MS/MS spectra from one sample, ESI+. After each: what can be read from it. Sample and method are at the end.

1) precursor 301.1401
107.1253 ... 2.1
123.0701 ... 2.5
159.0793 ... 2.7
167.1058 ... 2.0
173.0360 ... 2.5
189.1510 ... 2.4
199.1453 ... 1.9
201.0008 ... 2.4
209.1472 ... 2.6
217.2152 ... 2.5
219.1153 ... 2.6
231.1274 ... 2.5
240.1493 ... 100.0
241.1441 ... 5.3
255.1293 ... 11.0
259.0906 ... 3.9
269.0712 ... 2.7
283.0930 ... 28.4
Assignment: Best ion formula, uncertain: C16H22NaO4+. Estimated probability 0.52. Retention time: 7.0 min.
Peak assignments: m/z 241.1441 C13H21O4+ (C3HNa lost) | m/z 240.1493 C15H21NaO+•

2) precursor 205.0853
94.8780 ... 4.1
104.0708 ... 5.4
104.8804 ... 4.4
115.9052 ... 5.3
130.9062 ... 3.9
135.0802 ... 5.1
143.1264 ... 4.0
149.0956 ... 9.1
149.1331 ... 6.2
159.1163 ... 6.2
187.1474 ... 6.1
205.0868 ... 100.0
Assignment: Best ion formula, uncertain: C12H13O3+. Retention time: 6.9 min.

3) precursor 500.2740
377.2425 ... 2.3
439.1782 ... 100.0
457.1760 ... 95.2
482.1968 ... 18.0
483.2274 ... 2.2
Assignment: The ion is C23H44NNaO7P+. This scan alone may not settle the call. Some main peaks are unassigned, so the spectrum may be mixed. Retention time: 7.0 min.

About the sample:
Organism or sample type: Homo sapiens
Mass spectrometer: LTQ Velos ETD
Study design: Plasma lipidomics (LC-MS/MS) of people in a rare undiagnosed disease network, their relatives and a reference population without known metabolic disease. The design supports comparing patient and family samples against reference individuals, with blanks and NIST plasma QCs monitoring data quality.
Method: LC-MS/MS lipidomics positive mode
Material: blood plasma
Clinical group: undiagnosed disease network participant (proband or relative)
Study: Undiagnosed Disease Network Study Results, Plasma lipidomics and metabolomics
